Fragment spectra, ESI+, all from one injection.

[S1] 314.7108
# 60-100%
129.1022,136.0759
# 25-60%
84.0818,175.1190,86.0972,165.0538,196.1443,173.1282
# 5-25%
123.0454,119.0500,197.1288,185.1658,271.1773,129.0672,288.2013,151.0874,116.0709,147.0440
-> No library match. No confident formula. Small ions: 86.0972 C5H12N+, 84.0818 C5H10N+. Retention time: 181 s.

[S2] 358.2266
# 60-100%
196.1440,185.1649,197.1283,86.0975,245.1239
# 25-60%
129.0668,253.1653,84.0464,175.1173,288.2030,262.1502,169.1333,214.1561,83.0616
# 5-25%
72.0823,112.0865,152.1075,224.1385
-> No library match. No confident formula. Small ions: 152.1075 C9H14NO+, 112.0865 C5H10N3+. Retention time: 184 s.

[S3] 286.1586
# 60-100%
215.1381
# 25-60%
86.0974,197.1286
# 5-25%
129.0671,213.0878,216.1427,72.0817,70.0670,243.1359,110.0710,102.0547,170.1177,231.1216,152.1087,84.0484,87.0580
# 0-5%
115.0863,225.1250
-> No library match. No confident formula. Small ions: 110.0710 C5H8N3+, 102.0547 C4H8NO2+, 86.0974 C5H12N+, 72.0817 C4H10N+. Retention time: 178 s.

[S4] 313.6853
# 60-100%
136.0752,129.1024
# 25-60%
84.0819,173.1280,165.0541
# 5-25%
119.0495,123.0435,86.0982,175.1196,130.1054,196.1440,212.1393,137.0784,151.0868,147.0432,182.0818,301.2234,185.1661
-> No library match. No confident formula. Retention time: 177 s.

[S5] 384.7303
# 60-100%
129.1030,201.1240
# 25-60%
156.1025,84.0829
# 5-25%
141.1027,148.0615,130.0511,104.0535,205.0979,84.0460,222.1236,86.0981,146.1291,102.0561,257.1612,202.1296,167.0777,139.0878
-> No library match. No confident formula. Small ions: 156.1025 C8H14NO2+, 146.1291 C6H16N3O+, 141.1027 C7H13N2O+, 129.1030 C6H13N2O+. Retention time: 127 s.

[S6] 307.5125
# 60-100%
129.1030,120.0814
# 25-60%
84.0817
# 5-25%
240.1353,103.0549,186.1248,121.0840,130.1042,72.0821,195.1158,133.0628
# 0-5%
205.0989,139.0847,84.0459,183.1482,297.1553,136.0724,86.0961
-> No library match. No confident formula. Small ions: 103.0549 C8H7+, 84.0817 C5H10N+. Retention time: 73 s.

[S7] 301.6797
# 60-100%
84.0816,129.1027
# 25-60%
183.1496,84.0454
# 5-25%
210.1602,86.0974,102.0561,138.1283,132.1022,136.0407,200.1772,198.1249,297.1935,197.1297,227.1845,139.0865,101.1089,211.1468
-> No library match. No confident formula. Small ions: 86.0974 C5H12N+, 84.0816 C5H10N+, 84.0454 C4H6NO+. Retention time: 75 s.

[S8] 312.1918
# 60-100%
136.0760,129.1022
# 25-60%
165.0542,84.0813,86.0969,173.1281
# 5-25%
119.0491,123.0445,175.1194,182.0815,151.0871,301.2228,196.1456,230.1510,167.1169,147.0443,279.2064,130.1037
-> Tentative composition C15H26N3O4+. Class: Carboxylic acids and derivatives. Confidence 0.65. Retention time: 181 s.
Peak formulas, by exact mass: 84.0813: C5H10N+; 86.0969: C5H12N+; 119.0491: C8H7O+; 123.0445: C7H7O2+; 129.1022: C6H13N2O+; 136.0760: C8H10NO+; 147.0443: C9H7O2+; 151.0871: C8H11N2O+; 165.0542: C9H9O3+; 167.1169: C9H15N2O+; 173.1281: C8H17N2O2+; 182.0815: C9H12NO3+
Candidates for C15H22N2O4 [M+NH4]+, with the chance of each: 2-(6-aminohexanoylamino)-3-(4-hydroxyphenyl)propanoic acid, NCCCCCC(=O)NC(Cc1ccc(O)cc1)C(=O)O (0.08); Ile-Tyr, CCC(C)C(N)C(=O)NC(Cc1ccc(O)cc1)C(=O)O (0.04); H-Leu-Tyr-OH, CC(C)CC(N)C(=O)NC(Cc1ccc(O)cc1)C(=O)O (0.04); not listed (0.84)

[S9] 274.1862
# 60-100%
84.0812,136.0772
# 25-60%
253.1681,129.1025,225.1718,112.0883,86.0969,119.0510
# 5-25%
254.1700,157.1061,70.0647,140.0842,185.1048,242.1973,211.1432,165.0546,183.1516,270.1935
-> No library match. No confident formula. Small ions: 129.1025 C6H13N2O+, 70.0647 C4H8N+. Retention time: 83 s.

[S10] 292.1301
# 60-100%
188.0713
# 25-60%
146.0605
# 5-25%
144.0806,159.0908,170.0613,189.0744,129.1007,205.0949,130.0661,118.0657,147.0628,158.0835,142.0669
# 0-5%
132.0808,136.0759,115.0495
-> Tentatively NC(CO)C(=O)NC(Cc1c[nH]c2ccccc12)C(=O)O or a related isomer (C14H17N3O4, [M+H]+). Class: Carboxylic acids and derivatives. Confidence 0.68. Retention time: 91 s.
Peak formulas, by exact mass: 115.0495: C4H7N2O2+; 118.0657: C8H8N+; 130.0661: C9H8N+; 132.0808: C9H10N+; 136.0759: C8H10NO+; 144.0806: C10H10N+; 146.0605: C9H8NO+; 159.0908: C10H11N2+; 188.0713: C11H10NO2+
Candidates for C14H17N3O4 [M+H]+, with the chance of each: NC(CO)C(=O)NC(Cc1c[nH]c2ccccc12)C(=O)O (0.68); not listed (0.32)

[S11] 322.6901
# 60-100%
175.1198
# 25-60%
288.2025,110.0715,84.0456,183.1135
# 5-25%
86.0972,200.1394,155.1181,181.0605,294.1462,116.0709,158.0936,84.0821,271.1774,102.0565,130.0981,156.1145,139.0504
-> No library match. No confident formula. Small ions: 116.0709 C5H10NO2+, 86.0972 C5H12N+. Retention time: 171 s.

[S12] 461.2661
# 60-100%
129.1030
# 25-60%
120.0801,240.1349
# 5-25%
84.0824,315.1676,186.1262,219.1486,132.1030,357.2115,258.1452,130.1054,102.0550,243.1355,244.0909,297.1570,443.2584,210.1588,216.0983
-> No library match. No confident formula. Small ions: 129.1030 C6H13N2O+, 120.0801 C8H10N+, 102.0550 C4H8NO2+. Retention time: 73 s.

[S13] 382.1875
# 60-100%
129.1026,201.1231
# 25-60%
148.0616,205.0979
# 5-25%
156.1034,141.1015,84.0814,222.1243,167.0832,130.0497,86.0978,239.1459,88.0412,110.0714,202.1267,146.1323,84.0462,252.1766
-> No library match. No confident formula. Small ions: 130.0497 C5H8NO3+, 129.1026 C6H13N2O+, 84.0814 C5H10N+. Retention time: 127 s.

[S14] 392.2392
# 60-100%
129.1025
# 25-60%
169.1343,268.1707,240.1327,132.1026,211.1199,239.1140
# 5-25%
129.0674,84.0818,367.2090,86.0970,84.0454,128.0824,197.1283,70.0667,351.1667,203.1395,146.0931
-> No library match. No confident formula. Small ions: 169.1343 C9H17N2O+, 132.1026 C6H14NO2+, 129.1025 C6H13N2O+, 86.0970 C5H12N+, 84.0818 C5H10N+. Retention time: 186 s.

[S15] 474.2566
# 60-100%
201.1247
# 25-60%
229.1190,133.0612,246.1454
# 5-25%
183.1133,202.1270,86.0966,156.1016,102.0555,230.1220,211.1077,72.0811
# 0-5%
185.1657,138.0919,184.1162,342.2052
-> C20H36N5O8+; most likely C20H35N5O8 as [M+H]+. No structure assigned. Confidence 0.97. Retention time: 50 s.
Peak formulas, by exact mass: 72.0811: C4H10N+; 86.0966: C5H12N+; 102.0555: C4H8NO2+; 133.0612: C4H9N2O3+; 156.1016: C8H14NO2+; 183.1133: C9H15N2O2+; 185.1657: C10H21N2O+; 211.1077: C10H15N2O3+; 229.1190: C10H17N2O4+; 246.1454: C10H20N3O4+
Candidates for C20H35N5O8 [M+H]+, with the chance of each: CC(C)CC(NC(=O)C(NC(=O)C(N)CCC(=O)O)C(C)C)C(=O)NC(CC(N)=O)C(=O)O (in silico) (0.18); CCC(C)C(NC(=O)C(NC(=O)C(N)CCC(=O)O)C(C)C)C(=O)NC(CC(N)=O)C(=O)O (in silico) (0.04); not listed (0.78)

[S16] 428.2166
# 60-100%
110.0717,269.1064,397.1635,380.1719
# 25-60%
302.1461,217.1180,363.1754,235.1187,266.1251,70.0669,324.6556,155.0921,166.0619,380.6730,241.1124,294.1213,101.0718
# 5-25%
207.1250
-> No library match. No confident formula. Small ions: 155.0921 C6H11N4O+, 101.0718 C4H9N2O+. Retention time: 186 s.

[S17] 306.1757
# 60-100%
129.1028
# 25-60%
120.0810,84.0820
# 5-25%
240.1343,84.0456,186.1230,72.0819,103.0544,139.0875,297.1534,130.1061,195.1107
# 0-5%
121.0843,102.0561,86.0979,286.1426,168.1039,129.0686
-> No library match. No confident formula. Small ions: 103.0544 C8H7+. Retention time: 71 s.

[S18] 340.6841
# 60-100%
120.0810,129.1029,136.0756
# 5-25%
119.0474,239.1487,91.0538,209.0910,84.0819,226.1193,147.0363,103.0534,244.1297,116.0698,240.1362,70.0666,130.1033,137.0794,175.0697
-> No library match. No confident formula. Small ions: 129.1029 C6H13N2O+, 120.0810 C8H10N+, 116.0698 C5H10NO2+, 103.0534 C8H7+, 91.0538 C7H7+. Retention time: 188 s.

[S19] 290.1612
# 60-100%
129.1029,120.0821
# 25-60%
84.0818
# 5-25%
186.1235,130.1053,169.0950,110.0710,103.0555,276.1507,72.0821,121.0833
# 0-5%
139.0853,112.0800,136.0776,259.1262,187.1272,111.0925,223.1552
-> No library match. No confident formula. Small ions: 129.1029 C6H13N2O+, 110.0710 C5H8N3+, 84.0818 C5H10N+. Retention time: 50 s.

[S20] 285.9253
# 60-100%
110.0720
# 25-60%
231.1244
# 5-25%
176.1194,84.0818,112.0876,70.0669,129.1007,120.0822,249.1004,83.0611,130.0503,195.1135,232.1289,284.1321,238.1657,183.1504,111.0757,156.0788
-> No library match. No confident formula. Small ions: 83.0611 C4H7N2+. Retention time: 52 s.

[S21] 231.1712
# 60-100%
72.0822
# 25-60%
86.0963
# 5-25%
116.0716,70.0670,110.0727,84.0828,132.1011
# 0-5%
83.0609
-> C11H23N2O3+; most likely C11H22N2O3 as [M+H]+. No structure assigned. Retention time: 68 s.

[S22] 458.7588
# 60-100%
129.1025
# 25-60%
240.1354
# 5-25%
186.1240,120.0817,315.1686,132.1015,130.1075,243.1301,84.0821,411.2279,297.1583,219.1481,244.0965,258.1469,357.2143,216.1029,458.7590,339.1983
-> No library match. No confident formula. Small ions: 129.1025 C6H13N2O+, 120.0817 C8H10N+. Retention time: 72 s.

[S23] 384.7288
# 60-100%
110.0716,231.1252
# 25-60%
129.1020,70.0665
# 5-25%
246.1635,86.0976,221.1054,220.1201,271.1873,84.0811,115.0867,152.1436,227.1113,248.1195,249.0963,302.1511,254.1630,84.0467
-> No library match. No confident formula. Small ions: 152.1436 C10H18N+, 115.0867 C5H11N2O+, 84.0811 C5H10N+. Retention time: 170 s.

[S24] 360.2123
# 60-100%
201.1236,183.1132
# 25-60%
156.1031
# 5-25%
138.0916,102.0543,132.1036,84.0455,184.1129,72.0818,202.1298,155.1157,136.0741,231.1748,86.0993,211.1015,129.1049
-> Tentatively Glu-Val-Leu, CC(C)CC(NC(=O)C(NC(=O)C(N)CCC(=O)O)C(C)C)C(=O)O or a related isomer (C16H29N3O6, [M+H]+). Confidence 0.52. Retention time: 157 s.
Peak formulas, by exact mass: 72.0818: C4H10N+; 102.0543: C4H8NO2+; 138.0916: C8H12NO+; 183.1132: C9H15N2O2+; 184.1129: C13H14N+; 201.1236: C9H17N2O3+
Candidates for C16H29N3O6 [M+H]+, with the chance of each: Glu-Val-Leu, CC(C)CC(NC(=O)C(NC(=O)C(N)CCC(=O)O)C(C)C)C(=O)O (0.32); Glu-Val-Ile, CCC(C)C(NC(=O)C(NC(=O)C(N)CCC(=O)O)C(C)C)C(=O)O (0.11); not listed (0.57)

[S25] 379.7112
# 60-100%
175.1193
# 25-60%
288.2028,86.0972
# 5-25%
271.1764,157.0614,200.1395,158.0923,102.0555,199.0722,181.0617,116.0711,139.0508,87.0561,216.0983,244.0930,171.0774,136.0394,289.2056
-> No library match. No confident formula. Small ions: 116.0711 C5H10NO2+, 102.0555 C4H8NO2+, 87.0561 C3H7N2O+, 86.0972 C5H12N+. Retention time: 181 s.

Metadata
Source given for the study: food metagenome
Mass spectrometer: maXis
Study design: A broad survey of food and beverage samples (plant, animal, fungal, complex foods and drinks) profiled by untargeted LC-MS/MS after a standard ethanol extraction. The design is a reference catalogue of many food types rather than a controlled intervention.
Setting: solid material, frozen
Extract: ethanol-water (19:1)
Method: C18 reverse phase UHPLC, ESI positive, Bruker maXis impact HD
Material: Cheese_cow_semi_hard_or_soft
Project: GFOP - Food - Beverage - Data set 1
